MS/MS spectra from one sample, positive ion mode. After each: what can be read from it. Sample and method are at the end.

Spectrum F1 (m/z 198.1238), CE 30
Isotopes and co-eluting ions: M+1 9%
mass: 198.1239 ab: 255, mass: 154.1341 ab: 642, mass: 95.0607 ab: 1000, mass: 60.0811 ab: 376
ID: [M+H]+ of C9H15N3O2, probably Hercynine, C[N+](C)(C)C(Cc1cnc[nH]1)C(=O)[O-]. Class: Carboxylic acids and derivatives. Elutes at 8.0 min.
Annotated peaks: 60.0811 C3H10N+ protonated trimethylamine | 95.0607 C5H7N2+ | 154.1341 C8H16N3+ (CO2 lost) | 198.1239 C9H16N3O2+ precursor
Structure candidates for C9H15N3O2 [M+H]+, most likely first: Hercynine, C[N+](C)(C)C(Cc1cnc[nH]1)C(=O)[O-], p=0.71 | something else, p=0.29

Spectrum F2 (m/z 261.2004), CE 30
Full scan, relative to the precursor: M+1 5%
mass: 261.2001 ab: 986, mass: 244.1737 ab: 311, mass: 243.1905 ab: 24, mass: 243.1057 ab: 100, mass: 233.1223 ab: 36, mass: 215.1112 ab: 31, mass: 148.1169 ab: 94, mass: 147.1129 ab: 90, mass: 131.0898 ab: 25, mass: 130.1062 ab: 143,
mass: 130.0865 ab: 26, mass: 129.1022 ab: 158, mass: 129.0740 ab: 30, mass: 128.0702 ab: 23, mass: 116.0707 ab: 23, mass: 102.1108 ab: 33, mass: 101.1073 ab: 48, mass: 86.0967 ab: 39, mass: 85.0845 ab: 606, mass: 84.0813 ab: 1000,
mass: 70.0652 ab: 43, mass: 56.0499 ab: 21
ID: Tentatively H-Lys-Leu-OH, CC(C)CC(NC(=O)C(N)CCCCN)C(=O)O or a related isomer (C12H25N3O3, [M+H]+). Class: Carboxylic acids and derivatives. The selected precursor is its M+1 isotope peak. Elutes at 8.1 min.

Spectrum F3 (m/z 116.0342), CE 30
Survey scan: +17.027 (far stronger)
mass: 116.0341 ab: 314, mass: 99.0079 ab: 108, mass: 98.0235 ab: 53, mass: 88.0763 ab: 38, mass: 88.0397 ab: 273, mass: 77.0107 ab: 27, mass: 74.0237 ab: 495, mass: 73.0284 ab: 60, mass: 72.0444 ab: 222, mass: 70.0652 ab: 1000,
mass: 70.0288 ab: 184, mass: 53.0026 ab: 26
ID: The ion is C4H6NO3+. Class: Carboxylic acids and derivatives. Elutes at 8.1 min.
Annotated peaks: 70.0288 C3H4NO+ (CH2O2 lost) | 72.0444 C3H6NO+ (CO2 lost) | 73.0284 C3H5O2+ (HNCO lost) | 74.0237 C2H4NO2+ (C2H2O lost) | 88.0397 C3H6NO2+ (CO lost) | 98.0235 C4H4NO2+ (H2O lost) | 99.0079 C4H3O3+ (NH3 lost) | 116.0341 C4H6NO3+ precursor
Structure candidates, most likely first: Aspartic acid, NC(CC(=O)O)C(=O)O as [M+H-H2O]+, p=0.30 | 3-aminooxolane-2,5-dione, NC1CC(=O)OC1=O as [M+H]+, p=0.08 | something else, p=0.62

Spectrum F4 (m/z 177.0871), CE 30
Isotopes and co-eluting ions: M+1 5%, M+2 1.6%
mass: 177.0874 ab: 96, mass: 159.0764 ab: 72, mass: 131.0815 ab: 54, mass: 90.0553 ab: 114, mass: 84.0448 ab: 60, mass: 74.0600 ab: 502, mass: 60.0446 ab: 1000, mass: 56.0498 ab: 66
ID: Tentatively H-ser-ala-oh, CC(NC(=O)C(N)CO)C(=O)O or a related isomer (C6H12N2O4, [M+H]+). Class: Carboxylic acids and derivatives. Elutes at 8.1 min.
Annotated peaks: 56.0498 C3H6N+ | 60.0446 C2H6NO+ | 74.0600 C3H8NO+ | 84.0448 C4H6NO+ (C2H7NO3 lost) | 90.0553 C3H8NO2+ (C3H5NO2 lost) | 131.0815 C5H11N2O2+ (CH2O2 lost) | 159.0764 C6H11N2O3+ (H2O lost) | 177.0874 C6H13N2O4+ precursor
Structure candidates for C6H12N2O4 [M+H]+, most likely first: H-ser-ala-oh, CC(NC(=O)C(N)CO)C(=O)O, p=0.60 | something else, p=0.40

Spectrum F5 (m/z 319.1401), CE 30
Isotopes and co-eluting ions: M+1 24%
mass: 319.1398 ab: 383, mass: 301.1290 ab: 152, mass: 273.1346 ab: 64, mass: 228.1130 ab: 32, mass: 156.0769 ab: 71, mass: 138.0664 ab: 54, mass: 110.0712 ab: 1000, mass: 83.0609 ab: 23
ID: Tentatively histidyltyrosine, NC(Cc1cnc[nH]1)C(=O)NC(Cc1ccc(O)cc1)C(=O)O or a related isomer (C15H18N4O4, [M+H]+). Class: Carboxylic acids and derivatives. Elutes at 8.1 min.
Annotated peaks: 110.0712 C5H8N3+ | 138.0664 C6H8N3O+ | 156.0769 C6H10N3O2+ | 273.1346 C14H17N4O2+ (CH2O2 lost) | 301.1290 C15H17N4O3+ (H2O lost) | 319.1398 C15H19N4O4+ precursor
Structure candidates for C15H18N4O4 [M+H]+, most likely first: histidyltyrosine, NC(Cc1cnc[nH]1)C(=O)NC(Cc1ccc(O)cc1)C(=O)O, p=0.35 | something else, p=0.65

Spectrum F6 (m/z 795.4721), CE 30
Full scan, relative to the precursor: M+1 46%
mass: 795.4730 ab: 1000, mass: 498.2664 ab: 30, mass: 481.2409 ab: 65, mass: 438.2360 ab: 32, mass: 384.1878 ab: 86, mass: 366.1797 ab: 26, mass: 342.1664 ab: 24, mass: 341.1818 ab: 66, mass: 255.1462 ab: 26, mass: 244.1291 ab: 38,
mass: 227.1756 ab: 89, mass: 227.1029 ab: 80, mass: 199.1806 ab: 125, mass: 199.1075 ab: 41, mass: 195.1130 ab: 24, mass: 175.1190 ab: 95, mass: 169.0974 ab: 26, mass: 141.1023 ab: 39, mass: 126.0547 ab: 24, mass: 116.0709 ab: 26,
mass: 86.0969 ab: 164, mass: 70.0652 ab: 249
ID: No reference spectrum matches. No confident formula. By mass alone: 169.0974 C8H13N2O2+, 141.1023 C7H13N2O+, 126.0547 C6H8NO2+, 116.0709 C5H10NO2+, 86.0969 C5H12N+, 70.0652 C4H8N+. Often a marker: 86.0969 (leucine or isoleucine immonium), 70.0652 (proline immonium); isomers are possible. Elutes at 8.1 min.

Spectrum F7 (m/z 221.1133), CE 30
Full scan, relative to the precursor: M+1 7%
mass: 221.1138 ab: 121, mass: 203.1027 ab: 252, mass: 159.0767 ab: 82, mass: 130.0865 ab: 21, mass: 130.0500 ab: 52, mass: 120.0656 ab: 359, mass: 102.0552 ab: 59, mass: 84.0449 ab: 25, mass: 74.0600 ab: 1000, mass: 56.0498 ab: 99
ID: Tentatively threonyl-threonine, CC(O)C(N)C(=O)NC(C(=O)O)C(C)O or a related isomer (C8H16N2O5, [M+H]+). Class: Carboxylic acids and derivatives. Elutes at 8.1 min.
Annotated peaks: 56.0498 C3H6N+ | 74.0600 C3H8NO+ | 102.0552 C4H8NO2+ | 120.0656 C4H10NO3+ | 130.0500 C5H8NO3+ (C3H9NO2 lost) | 159.0767 C6H11N2O3+ (C2H6O2 lost) | 203.1027 C8H15N2O4+ (H2O lost) | 221.1138 C8H17N2O5+ precursor
Structure candidates for C8H16N2O5 [M+H]+, most likely first: threonyl-threonine, CC(O)C(N)C(=O)NC(C(=O)O)C(C)O, p=0.66 | CC(O)C(N)C(=O)OC(C)C(N)C(=O)O, p=0.03 | something else, p=0.31

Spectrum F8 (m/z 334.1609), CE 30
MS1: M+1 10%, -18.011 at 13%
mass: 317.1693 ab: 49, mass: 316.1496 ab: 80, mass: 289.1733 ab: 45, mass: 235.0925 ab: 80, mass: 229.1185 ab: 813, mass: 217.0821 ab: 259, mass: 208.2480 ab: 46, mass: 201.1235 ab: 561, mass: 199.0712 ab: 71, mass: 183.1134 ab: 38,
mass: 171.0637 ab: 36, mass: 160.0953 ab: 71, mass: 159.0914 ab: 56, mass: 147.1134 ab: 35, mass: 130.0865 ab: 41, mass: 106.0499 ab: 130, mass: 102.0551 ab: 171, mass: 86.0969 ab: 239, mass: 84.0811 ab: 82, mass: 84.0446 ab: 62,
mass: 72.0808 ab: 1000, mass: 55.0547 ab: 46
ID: [M+H]+ of C13H23N3O7; probably Val-Glu-Ser, CC(C)C(N)C(=O)NC(CCC(=O)O)C(=O)NC(CO)C(=O)O or a near isomer. Elutes at 8.2 min.
Annotated peaks: 55.0547 C4H7+ | 72.0808 C4H10N+ | 84.0446 C4H6NO+ | 84.0811 C5H10N+ | 86.0969 C5H12N+ | 102.0551 C4H8NO2+ | 106.0499 C3H8NO3+ | 130.0865 C6H12NO2+ | 159.0914 C10H11N2+ | 199.0712 C8H11N2O4+ | 201.1235 C9H17N2O3+ | 217.0821 C8H13N2O5+ | 229.1185 C10H17N2O4+ | 235.0925 C8H15N2O6+ (C5H9NO lost) | 316.1496 C13H22N3O6+ (H2O lost)
Structure candidates for C13H23N3O7 [M+H]+, most likely first: Val-Glu-Ser, CC(C)C(N)C(=O)NC(CCC(=O)O)C(=O)NC(CO)C(=O)O, p=0.72 | something else, p=0.28

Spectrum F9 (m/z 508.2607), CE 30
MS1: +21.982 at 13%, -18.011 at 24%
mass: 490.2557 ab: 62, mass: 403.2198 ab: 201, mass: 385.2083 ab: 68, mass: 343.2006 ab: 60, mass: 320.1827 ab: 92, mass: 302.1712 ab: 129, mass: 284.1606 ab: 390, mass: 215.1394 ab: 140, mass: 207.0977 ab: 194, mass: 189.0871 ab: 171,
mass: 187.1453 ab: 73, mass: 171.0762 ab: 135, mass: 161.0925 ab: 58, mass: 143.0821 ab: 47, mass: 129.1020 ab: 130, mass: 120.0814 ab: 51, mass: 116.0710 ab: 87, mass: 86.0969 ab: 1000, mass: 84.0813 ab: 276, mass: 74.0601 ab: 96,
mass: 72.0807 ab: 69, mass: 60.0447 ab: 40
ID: Ion C20H38N5O10+, likely [M+H]+ of C20H37N5O10; structure open. Elutes at 8.2 min.
Annotated peaks: 60.0447 C2H6NO+ | 72.0807 C4H10N+ | 74.0601 C3H8NO+ | 84.0813 C5H10N+ | 86.0969 C5H12N+ | 116.0710 C5H10NO2+ | 120.0814 C8H10N+ | 129.1020 C6H13N2O+ | 143.0821 C6H11N2O2+ | 161.0925 C6H13N2O3+ | 171.0762 C7H11N2O3+ | 189.0871 C7H13N2O4+ | 207.0977 C7H15N2O5+ | 215.1394 C10H19N2O3+ | 284.1606 C13H22N3O4+ | 302.1712 C13H24N3O5+ | 320.1827 C13H26N3O6+ | 403.2198 C17H31N4O7+

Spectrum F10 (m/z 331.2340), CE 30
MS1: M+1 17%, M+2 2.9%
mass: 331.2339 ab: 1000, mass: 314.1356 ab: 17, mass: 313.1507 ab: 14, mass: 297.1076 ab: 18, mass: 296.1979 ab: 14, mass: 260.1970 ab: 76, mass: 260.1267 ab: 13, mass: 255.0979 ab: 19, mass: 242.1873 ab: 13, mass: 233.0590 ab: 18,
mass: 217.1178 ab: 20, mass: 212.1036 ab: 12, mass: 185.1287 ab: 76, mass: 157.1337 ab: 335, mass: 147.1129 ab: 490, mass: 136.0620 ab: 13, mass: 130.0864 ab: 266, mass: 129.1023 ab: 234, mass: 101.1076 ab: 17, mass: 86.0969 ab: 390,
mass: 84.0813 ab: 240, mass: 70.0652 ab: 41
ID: Tentatively alanylisoleucyllysine, CCC(C)C(NC(=O)C(C)N)C(=O)NC(CCCCN)C(=O)O or a related isomer (C15H30N4O4, [M+H]+). Class: Polypeptides. Elutes at 8.2 min.
Annotated peaks: 70.0652 C4H8N+ | 84.0813 C5H10N+ | 86.0969 C5H12N+ | 129.1023 C6H13N2O+ | 130.0864 C6H12NO2+ | 147.1129 C6H15N2O2+ | 157.1337 C8H17N2O+ | 185.1287 C9H17N2O2+ | 217.1178 C9H17N2O4+ | 260.1970 C12H26N3O3+ (C3H5NO lost) | 331.2339 C15H31N4O4+ precursor
Structure candidates for C15H30N4O4 [M+H]+, most likely first: alanylisoleucyllysine, CCC(C)C(NC(=O)C(C)N)C(=O)NC(CCCCN)C(=O)O, p=0.08 | alanylleucyllysine, CC(C)CC(NC(=O)C(C)N)C(=O)NC(CCCCN)C(=O)O, p=0.06 | something else, p=0.86

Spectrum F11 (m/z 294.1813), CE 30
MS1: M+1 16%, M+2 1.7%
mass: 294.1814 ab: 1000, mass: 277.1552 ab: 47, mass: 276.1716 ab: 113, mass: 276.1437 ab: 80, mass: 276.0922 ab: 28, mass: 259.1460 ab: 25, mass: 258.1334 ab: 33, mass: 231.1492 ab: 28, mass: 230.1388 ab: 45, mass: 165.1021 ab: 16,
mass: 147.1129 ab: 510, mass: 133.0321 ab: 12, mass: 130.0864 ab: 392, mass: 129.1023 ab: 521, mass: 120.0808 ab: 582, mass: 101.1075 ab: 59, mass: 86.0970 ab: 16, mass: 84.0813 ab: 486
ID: [M+H]+ of C15H23N3O3; probably phenylalanyllysine, NCCCCC(NC(=O)C(N)Cc1ccccc1)C(=O)O or a near isomer. Class: Carboxylic acids and derivatives. Elutes at 8.2 min.
Annotated peaks: 84.0813 C5H10N+ | 101.1075 C5H13N2+ | 120.0808 C8H10N+ | 129.1023 C6H13N2O+ | 130.0864 C6H12NO2+ | 147.1129 C6H15N2O2+ | 231.1492 C14H19N2O+ (CH5NO2 lost) | 276.1716 C15H22N3O2+ (H2O lost) | 277.1552 C15H21N2O3+ (NH3 lost) | 294.1814 C15H24N3O3+ precursor
Structure candidates for C15H23N3O3 [M+H]+, most likely first: phenylalanyllysine, NCCCCC(NC(=O)C(N)Cc1ccccc1)C(=O)O, p=0.73 | something else, p=0.27

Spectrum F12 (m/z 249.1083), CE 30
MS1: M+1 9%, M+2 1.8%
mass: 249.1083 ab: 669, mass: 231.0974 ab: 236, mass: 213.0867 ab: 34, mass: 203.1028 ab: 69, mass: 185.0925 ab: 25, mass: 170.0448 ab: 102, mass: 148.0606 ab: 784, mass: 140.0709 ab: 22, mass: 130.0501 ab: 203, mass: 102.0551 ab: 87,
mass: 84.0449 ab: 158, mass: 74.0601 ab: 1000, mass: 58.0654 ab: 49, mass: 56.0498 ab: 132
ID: [M+H]+ of C9H16N2O6; probably Thr-Glu, CC(O)C(N)C(=O)NC(CCC(=O)O)C(=O)O or a near isomer. Class: Carboxylic acids and derivatives. Elutes at 8.2 min.
Annotated peaks: 56.0498 C3H6N+ | 58.0654 C3H8N+ | 74.0601 C3H8NO+ | 84.0449 C4H6NO+ | 102.0551 C4H8NO2+ | 130.0501 C5H8NO3+ | 148.0606 C5H10NO4+ | 170.0448 C7H8NO4+ (C2H9NO2 lost) | 203.1028 C8H15N2O4+ (CH2O2 lost) | 231.0974 C9H15N2O5+ (H2O lost) | 249.1083 C9H17N2O6+ precursor
Structure candidates for C9H16N2O6 [M+H]+, most likely first: Thr-Glu, CC(O)C(N)C(=O)NC(CCC(=O)O)C(=O)O, p=0.71 | something else, p=0.29

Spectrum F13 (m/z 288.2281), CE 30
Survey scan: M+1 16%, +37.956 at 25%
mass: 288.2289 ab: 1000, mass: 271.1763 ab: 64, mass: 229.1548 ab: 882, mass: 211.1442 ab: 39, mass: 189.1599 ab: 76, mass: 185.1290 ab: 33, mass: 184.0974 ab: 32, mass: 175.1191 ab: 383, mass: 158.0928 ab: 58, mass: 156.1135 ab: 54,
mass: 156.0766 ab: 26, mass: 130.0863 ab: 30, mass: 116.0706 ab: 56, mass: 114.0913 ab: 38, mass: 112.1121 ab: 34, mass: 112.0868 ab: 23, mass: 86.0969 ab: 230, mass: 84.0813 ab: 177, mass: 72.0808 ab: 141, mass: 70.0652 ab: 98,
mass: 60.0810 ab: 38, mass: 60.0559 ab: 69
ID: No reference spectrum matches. No confident formula. Losses from the precursor: C3H9N to 229.1548. By mass alone: 158.0928 C6H12N3O2+, 156.1135 C7H14N3O+, 116.0706 C5H10NO2+, 86.0969 C5H12N+, 84.0813 C5H10N+, 72.0808 C4H10N+, 70.0652 C4H8N+. Often a marker: 86.0969 (leucine or isoleucine immonium), 84.0813 (lysine or pipecolate immonium); isomers are possible. Elutes at 8.3 min.

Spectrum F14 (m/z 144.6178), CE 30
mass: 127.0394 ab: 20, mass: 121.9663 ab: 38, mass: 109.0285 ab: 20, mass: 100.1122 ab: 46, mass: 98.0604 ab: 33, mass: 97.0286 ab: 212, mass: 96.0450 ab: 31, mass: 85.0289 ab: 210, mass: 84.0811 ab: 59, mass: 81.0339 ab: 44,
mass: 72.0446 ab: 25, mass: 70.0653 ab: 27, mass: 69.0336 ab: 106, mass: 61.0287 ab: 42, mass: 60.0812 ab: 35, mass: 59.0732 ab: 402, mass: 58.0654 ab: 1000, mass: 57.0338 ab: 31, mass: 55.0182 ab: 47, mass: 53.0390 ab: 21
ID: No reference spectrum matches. No confident formula. The spectrum may be mixed. Elutes at 8.3 min.

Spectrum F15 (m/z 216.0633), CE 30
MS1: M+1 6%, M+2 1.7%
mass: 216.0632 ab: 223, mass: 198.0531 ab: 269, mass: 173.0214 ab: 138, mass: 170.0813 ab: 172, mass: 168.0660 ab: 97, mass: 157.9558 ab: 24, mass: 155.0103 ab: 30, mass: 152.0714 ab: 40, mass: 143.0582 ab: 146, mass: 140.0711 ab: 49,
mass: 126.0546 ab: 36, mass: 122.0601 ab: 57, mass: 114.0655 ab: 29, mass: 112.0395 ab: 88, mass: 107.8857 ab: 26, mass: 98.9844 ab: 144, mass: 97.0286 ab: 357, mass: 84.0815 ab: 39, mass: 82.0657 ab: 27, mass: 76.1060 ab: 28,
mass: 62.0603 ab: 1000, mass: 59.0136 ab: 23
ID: [M+H]+ of C5H14NO6P, probably glycerol-3-phosphoethanolamine, NCCOP(=O)(O)OCC(O)CO. Elutes at 8.3 min.
Annotated peaks: 62.0603 C2H8NO+ | 97.0286 C5H5O2+ | 98.9844 H4O4P+ | 112.0395 C5H6NO2+ | 173.0214 C3H10O6P+ (C2H5N lost) | 198.0531 C5H13NO5P+ (H2O lost) | 216.0632 C5H15NO6P+ precursor
Structure candidates for C5H14NO6P [M+H]+, most likely first: glycerol-3-phosphoethanolamine, NCCOP(=O)(O)OCC(O)CO, p=0.83 | something else, p=0.17

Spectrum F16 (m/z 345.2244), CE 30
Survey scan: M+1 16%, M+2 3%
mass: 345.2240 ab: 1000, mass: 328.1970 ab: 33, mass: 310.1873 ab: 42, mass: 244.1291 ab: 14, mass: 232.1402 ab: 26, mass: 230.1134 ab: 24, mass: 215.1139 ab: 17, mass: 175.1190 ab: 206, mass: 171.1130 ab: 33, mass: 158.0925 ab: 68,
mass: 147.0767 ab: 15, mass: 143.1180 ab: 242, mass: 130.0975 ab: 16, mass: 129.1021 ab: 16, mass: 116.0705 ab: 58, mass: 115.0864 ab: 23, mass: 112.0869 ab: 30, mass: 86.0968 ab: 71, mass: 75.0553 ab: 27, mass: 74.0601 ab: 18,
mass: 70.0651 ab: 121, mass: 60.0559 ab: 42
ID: Tentatively Gly-Ile-Arg, CCC(C)C(NC(=O)CN)C(=O)NC(CCCN=C(N)N)C(=O)O or a related isomer (C14H28N6O4, [M+H]+). Class: Polypeptides. Elutes at 8.3 min.
Annotated peaks: 70.0651 C4H8N+ | 74.0601 C3H8NO+ | 75.0553 C2H7N2O+ | 86.0968 C5H12N+ | 112.0869 C5H10N3+ | 115.0864 C5H11N2O+ | 116.0705 C5H10NO2+ | 129.1021 C6H13N2O+ | 130.0975 C5H12N3O+ | 143.1180 C7H15N2O+ | 147.0767 C5H11N2O3+ | 158.0925 C6H12N3O2+ | 171.1130 C8H15N2O2+ | 175.1190 C6H15N4O2+ | 215.1139 C8H15N4O3+ | 230.1134 C9H16N3O4+ | 232.1402 C8H18N5O3+ | 244.1291 C10H18N3O4+ | 310.1873 C14H24N5O3+ (H2O + NH3 lost) | 345.2240 C14H29N6O4+ precursor

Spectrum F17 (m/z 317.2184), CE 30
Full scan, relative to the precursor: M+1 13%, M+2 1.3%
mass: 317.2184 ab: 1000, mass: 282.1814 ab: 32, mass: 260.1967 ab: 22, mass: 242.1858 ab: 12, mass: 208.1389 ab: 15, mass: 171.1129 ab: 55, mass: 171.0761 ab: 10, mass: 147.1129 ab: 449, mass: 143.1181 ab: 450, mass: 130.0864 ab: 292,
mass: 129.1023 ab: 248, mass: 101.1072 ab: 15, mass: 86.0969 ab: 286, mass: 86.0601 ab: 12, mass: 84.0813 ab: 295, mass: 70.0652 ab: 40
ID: Tentatively alanylvalyllysine, CC(N)C(=O)NC(C(=O)NC(CCCCN)C(=O)O)C(C)C or a related isomer (C14H28N4O4, [M+H]+). Class: Polypeptides. Elutes at 8.3 min.
Annotated peaks: 70.0652 C4H8N+ | 84.0813 C5H10N+ | 86.0969 C5H12N+ | 129.1023 C6H13N2O+ | 130.0864 C6H12NO2+ | 143.1181 C7H15N2O+ | 147.1129 C6H15N2O2+ | 171.1129 C8H15N2O2+ | 260.1967 C12H26N3O3+ (C2H3NO lost) | 282.1814 C14H24N3O3+ (H2O + NH3 lost) | 317.2184 C14H29N4O4+ precursor
Structure candidates for C14H28N4O4 [M+H]+, most likely first: alanylvalyllysine, CC(N)C(=O)NC(C(=O)NC(CCCCN)C(=O)O)C(C)C, p=0.14 | something else, p=0.86

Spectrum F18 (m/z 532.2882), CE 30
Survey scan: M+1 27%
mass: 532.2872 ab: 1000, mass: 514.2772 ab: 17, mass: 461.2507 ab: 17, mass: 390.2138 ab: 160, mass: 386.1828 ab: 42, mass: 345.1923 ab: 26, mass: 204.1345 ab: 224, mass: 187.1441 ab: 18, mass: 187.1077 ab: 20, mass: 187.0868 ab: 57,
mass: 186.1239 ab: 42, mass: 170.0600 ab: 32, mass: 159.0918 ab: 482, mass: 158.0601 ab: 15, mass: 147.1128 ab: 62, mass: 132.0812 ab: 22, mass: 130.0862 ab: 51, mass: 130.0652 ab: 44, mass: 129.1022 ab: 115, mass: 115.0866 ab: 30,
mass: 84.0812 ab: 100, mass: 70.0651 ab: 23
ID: Tentatively CC(N)C(=O)NC(C)C(=O)NC(Cc1c[nH]c2ccccc12)C(=O)NCC(=O)NC(CCCCN)C(=O)O or a related isomer (C25H37N7O6, [M+H]+). Class: Polypeptides. Elutes at 8.3 min.
Annotated peaks: 70.0651 C4H8N+ | 84.0812 C5H10N+ | 115.0866 C5H11N2O+ | 129.1022 C6H13N2O+ | 130.0652 C9H8N+ | 130.0862 C6H12NO2+ | 132.0812 C9H10N+ | 147.1128 C6H15N2O2+ | 159.0918 C10H11N2+ | 170.0600 C11H8NO+ | 186.1239 C8H16N3O2+ | 187.0868 C11H11N2O+ | 187.1077 C8H15N2O3+ | 204.1345 C8H18N3O3+ | 345.1923 C18H25N4O3+ | 386.1828 C19H24N5O4+ | 390.2138 C19H28N5O4+ | 532.2872 C25H38N7O6+ precursor
Structure candidates for C25H37N7O6 [M+H]+, most likely first: CC(N)C(=O)NC(C)C(=O)NC(Cc1c[nH]c2ccccc12)C(=O)NCC(=O)NC(CCCCN)C(=O)O, p=0.69 | something else, p=0.31

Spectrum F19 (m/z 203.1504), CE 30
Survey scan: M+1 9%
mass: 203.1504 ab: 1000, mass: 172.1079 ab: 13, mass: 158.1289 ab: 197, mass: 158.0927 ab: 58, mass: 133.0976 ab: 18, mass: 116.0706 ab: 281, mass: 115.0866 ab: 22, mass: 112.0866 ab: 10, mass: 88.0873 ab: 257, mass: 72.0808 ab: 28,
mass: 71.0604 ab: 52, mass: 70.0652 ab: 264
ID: Tentatively Symmetric dimethylarginine, CN=C(NC)NCCCC(N)C(=O)O (C8H18N4O2, [M+H]+). Class: Carboxylic acids and derivatives. Elutes at 8.4 min.
Annotated peaks: 70.0652 C4H8N+ | 71.0604 C3H7N2+ | 72.0808 C4H10N+ | 88.0873 C3H10N3+ | 115.0866 C5H11N2O+ (C3H8N2O lost) | 116.0706 C5H10NO2+ (C3H9N3 lost) | 133.0976 C5H13N2O2+ (C3H6N2 lost) | 158.0927 C6H12N3O2+ (C2H7N lost) | 158.1289 C7H16N3O+ (CH3NO lost) | 172.1079 C7H14N3O2+ (CH5N lost) | 203.1504 C8H19N4O2+ precursor
Structure candidates for C8H18N4O2 [M+H]+, most likely first: Symmetric dimethylarginine, CN=C(NC)NCCCC(N)C(=O)O, p=0.53 | N,N-dimethylarginine, [H]N=C(NCCCC(N)C(=O)O)N(C)C, p=0.12 | something else, p=0.35

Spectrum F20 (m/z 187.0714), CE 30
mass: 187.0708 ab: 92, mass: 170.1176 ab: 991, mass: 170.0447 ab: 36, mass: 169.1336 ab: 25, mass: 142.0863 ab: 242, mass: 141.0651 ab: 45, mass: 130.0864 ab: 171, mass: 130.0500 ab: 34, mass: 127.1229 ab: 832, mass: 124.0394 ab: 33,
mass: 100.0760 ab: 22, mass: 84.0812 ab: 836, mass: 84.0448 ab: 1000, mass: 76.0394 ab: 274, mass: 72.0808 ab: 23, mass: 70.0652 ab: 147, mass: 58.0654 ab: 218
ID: Tentative composition C7H11N2O4+. Class: Carboxylic acids and derivatives. The spectrum may be mixed. Elutes at 8.4 min.
Annotated peaks: 58.0654 C3H8N+ | 70.0652 C4H8N+ | 76.0394 C2H6NO2+ | 84.0448 C4H6NO+ | 84.0812 C5H10N+ | 141.0651 C6H9N2O2+ (CH2O2 lost) | 187.0708 C7H11N2O4+ precursor

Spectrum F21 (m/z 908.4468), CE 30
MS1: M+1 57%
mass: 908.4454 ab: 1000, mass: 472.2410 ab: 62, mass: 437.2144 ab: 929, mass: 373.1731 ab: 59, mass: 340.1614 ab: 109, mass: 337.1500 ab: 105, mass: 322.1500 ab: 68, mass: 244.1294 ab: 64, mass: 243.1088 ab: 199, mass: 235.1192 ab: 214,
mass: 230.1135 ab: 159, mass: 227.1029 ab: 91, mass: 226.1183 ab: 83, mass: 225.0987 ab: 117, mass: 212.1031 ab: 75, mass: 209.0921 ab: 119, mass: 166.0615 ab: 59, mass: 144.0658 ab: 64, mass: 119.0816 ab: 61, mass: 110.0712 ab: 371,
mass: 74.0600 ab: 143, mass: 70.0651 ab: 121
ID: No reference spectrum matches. No confident formula. By mass alone: 144.0658 C6H10NO3+, 119.0816 C4H11N2O2+, 110.0712 C5H8N3+, 74.0600 C3H8NO+, 70.0651 C4H8N+. Often a marker: 110.0712 (histidine immonium); isomers are possible. Elutes at 8.4 min.

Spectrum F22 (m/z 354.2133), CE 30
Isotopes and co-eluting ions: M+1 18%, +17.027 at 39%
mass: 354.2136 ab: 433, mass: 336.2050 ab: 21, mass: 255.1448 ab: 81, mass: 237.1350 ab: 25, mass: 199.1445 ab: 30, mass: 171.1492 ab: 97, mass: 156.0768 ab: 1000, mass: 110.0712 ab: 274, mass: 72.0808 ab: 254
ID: Tentatively CC(C)C(N)C(=O)NC(C(=O)NC(Cc1cnc[nH]1)C(=O)O)C(C)C or a related isomer (C16H27N5O4, [M+H]+). Class: Polypeptides. Elutes at 8.4 min.
Annotated peaks: 72.0808 C4H10N+ | 110.0712 C5H8N3+ | 156.0768 C6H10N3O2+ | 171.1492 C9H19N2O+ | 255.1448 C11H19N4O3+ (C5H9NO lost) | 354.2136 C16H28N5O4+ precursor
Structure candidates for C16H27N5O4 [M+H]+, most likely first: CC(C)C(N)C(=O)NC(C(=O)NC(Cc1cnc[nH]1)C(=O)O)C(C)C, p=0.62 | something else, p=0.38

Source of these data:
MS platform: Thermo Q Exactive HF hybrid Orbitrap
Run details: run type: pooled QC; chromatography: HILIC; XBridge BEH Amide (100 x 2.1mm,2.5um); material: Feces
Project: Short-term alterations in dietary amino acids override host genetic susceptibility and reveal mechanisms of Salmonella Typhimurium small intestine colonization
